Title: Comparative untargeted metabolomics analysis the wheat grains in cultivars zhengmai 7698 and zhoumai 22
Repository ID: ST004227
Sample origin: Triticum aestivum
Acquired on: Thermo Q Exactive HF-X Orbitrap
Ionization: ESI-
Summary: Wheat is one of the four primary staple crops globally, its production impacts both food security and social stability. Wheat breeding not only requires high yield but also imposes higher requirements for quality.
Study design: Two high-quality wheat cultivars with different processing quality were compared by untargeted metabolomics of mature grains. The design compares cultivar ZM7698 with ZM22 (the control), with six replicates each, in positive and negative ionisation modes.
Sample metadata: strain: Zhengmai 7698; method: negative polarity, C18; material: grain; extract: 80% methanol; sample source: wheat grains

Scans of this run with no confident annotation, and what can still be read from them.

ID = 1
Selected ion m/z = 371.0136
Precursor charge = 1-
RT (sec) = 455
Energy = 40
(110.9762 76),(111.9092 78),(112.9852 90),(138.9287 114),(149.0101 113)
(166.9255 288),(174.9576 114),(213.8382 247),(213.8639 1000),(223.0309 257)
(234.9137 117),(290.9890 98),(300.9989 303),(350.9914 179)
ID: Likely inorganic or metal-containing ion. Estimated probability 0.65. The spectrum may be mixed.

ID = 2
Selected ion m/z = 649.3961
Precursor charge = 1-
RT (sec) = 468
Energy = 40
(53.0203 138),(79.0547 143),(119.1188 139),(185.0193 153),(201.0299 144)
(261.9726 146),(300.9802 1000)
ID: Formula: undetermined. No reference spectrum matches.

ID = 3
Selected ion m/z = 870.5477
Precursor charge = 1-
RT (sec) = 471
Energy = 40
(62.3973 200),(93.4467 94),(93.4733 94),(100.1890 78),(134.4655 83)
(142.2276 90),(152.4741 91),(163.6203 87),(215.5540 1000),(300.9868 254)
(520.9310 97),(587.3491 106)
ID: Best ion formula, uncertain: C44H82NNaO12P-. This ion alone may not settle the call. Much of the strong signal is not assigned to this ion.

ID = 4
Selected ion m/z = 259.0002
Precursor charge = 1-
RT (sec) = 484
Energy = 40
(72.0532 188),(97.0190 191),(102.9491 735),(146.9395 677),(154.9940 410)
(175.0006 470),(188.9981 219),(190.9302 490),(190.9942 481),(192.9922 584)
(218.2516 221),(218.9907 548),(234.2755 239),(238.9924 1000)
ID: Reads as copper adduct ion (CuC6H11N3O3Na-). Estimated probability 0.67.

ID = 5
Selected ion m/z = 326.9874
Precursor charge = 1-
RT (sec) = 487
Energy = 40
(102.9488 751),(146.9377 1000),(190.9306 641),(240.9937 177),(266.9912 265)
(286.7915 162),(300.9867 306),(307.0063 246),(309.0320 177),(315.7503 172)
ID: Likely inorganic or metal-containing ion. Estimated probability 0.80. The spectrum may be mixed.

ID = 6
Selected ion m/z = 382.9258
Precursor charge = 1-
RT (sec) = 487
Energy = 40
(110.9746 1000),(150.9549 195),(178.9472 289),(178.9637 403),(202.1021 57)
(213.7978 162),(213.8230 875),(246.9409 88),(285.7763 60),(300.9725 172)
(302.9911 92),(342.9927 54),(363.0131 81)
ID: Likely inorganic or metal-containing ion. Estimated probability 0.65. The spectrum may be mixed.

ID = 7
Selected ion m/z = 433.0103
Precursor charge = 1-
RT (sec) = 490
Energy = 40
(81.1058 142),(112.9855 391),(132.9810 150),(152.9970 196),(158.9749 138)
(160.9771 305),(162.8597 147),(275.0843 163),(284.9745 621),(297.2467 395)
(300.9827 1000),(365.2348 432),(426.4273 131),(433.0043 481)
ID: Likely inorganic or metal-containing ion. Estimated probability 0.65. The spectrum may be mixed.

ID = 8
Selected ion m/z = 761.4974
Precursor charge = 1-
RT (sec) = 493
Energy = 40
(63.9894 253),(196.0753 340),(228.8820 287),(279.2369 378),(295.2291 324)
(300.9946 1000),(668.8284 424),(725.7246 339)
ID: Best ion formula, uncertain: C40H74O11P-. The spectrum may be mixed.

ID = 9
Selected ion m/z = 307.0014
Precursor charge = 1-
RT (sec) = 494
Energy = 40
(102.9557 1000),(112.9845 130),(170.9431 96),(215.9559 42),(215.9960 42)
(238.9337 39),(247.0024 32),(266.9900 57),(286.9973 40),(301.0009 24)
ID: Likely inorganic or metal-containing ion. Estimated probability 0.80. The spectrum may be mixed.

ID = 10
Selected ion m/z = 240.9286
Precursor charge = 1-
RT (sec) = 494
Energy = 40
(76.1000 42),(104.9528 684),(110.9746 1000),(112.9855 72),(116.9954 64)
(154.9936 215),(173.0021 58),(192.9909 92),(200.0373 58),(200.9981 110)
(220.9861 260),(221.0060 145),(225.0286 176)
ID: Likely inorganic or metal-containing ion. Estimated probability 0.80. The spectrum may be mixed.

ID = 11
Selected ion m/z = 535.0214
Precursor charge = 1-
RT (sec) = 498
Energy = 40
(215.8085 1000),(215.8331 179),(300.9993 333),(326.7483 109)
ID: Likely inorganic or metal-containing ion. Estimated probability 0.65.

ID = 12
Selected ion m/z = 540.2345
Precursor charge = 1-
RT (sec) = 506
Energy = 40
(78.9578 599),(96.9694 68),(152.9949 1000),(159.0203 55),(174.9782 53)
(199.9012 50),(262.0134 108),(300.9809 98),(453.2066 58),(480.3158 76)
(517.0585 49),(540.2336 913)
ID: Likely the lipid LPS 18:3 (C24H42NO9P, [M+Na-2H]-). This ion alone may not settle the call. Estimated probability 0.89.
Annotated peaks: 78.9578 = O3P- | 96.9694 = H2O4P- | 174.9782 = C5H4O5P- | 540.2336 = C24H40NNaO9P- (precursor)

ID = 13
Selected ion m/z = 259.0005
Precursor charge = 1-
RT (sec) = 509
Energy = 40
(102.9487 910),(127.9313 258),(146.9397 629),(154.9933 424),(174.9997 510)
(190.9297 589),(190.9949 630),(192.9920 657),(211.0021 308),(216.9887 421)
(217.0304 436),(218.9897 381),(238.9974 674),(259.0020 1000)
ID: Reads as copper adduct ion (CuC6H11N3O3Na-). Estimated probability 0.67.

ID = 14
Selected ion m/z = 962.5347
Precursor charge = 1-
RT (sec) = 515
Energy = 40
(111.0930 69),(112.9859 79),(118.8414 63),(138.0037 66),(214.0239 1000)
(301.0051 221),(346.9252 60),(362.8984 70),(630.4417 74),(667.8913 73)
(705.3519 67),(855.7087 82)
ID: Best ion formula, uncertain: C47H80NO19-. This scan alone may not settle the call. Much of the strong signal is not assigned to this ion.

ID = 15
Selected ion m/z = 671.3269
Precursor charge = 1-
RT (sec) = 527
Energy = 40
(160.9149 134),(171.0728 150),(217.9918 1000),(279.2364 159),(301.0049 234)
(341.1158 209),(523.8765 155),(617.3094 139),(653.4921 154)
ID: Best ion formula, uncertain: C31H52NaO14-. This ion alone may not settle the call.

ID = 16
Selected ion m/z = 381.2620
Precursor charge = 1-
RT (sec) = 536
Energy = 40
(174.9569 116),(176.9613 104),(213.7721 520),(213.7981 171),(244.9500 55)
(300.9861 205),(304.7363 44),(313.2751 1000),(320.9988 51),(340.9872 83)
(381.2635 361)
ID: Best ion formula, uncertain: C20H38NaO5-. This ion alone may not settle the call.

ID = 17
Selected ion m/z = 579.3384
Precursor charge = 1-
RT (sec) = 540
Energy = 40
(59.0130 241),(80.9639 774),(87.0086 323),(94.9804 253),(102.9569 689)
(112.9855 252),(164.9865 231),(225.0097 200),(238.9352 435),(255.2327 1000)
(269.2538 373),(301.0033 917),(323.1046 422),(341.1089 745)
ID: C28H51O12-; most likely C28H52O12 as [M-H]-. No structure assigned. The spectrum may be mixed.

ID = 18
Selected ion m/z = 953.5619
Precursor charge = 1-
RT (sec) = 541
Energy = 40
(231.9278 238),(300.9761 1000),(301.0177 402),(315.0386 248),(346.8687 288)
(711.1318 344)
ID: Tentatively the lipid LPE 18:2 (C23H44NO7P, [2M-H]-). This ion alone may not settle the call. Estimated probability 0.57.
Annotated peaks: 300.9761 = C9H7N2O6P2-

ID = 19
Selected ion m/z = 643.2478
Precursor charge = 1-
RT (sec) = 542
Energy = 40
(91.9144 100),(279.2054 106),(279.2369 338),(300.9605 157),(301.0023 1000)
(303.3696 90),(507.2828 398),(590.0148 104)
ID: Formula candidates: C24H43N4O14S- 0.23. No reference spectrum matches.

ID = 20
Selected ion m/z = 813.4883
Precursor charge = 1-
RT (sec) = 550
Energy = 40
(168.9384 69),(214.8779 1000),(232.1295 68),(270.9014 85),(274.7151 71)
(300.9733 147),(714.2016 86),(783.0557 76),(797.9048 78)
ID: Best ion formula, uncertain: C43H74O12P-. This ion alone may not settle the call. Much of the strong signal is not assigned to this ion.

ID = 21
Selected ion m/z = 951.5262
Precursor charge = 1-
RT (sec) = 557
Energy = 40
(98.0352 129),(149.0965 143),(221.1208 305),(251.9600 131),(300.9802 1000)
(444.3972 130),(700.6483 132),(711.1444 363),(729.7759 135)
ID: Formula: undetermined. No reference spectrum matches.

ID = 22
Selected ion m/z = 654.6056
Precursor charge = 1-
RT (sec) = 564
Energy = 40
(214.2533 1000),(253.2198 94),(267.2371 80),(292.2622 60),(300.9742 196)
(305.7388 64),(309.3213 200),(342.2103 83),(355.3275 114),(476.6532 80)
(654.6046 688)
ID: Formula candidates: C40H80NO5- 0.54. If right, neutral C38H77NO3, [M+CH3COO]-. If C40H80NO5-: peaks explained: 292.2622 C19H34NO-, 214.2533 C14H32N-. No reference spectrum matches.

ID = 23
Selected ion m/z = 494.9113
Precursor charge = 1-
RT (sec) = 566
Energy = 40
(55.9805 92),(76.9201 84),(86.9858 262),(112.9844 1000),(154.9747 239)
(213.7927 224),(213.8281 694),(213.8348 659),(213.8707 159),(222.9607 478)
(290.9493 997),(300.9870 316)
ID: Likely inorganic or metal-containing ion. Estimated probability 0.80. The spectrum may be mixed.

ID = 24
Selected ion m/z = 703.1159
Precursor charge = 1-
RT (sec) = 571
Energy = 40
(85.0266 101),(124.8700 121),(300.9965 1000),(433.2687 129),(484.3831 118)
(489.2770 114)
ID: Best ion formula, uncertain: C31H27O19-. Estimated probability 0.53.

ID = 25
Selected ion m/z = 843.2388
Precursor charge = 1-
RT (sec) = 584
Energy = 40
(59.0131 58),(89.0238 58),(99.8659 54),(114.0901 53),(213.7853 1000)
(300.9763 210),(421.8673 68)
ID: Formula: undetermined. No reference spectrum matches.

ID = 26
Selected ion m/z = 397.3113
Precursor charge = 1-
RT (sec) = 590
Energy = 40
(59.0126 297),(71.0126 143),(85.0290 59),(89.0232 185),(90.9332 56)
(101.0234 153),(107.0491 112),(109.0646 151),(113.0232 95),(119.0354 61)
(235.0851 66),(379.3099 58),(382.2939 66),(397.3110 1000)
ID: Formula: undetermined. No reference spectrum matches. The spectrum may be mixed.

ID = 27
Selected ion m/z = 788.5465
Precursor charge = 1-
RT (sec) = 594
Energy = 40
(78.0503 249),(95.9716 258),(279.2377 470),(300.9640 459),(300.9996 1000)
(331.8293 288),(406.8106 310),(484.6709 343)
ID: Best ion formula, uncertain: C42H79NO10P-. Much of the strong signal is not assigned to this ion.

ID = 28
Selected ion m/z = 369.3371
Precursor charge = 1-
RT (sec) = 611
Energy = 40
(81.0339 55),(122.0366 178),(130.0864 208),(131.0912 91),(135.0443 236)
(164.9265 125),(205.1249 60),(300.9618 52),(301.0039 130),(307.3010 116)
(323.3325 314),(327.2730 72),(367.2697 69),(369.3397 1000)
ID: Formula: undetermined. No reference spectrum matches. The spectrum may be mixed.

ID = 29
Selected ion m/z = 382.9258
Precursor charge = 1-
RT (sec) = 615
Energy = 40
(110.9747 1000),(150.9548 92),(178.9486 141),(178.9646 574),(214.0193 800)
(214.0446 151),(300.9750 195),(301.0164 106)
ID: Likely inorganic or metal-containing ion. Estimated probability 0.80.
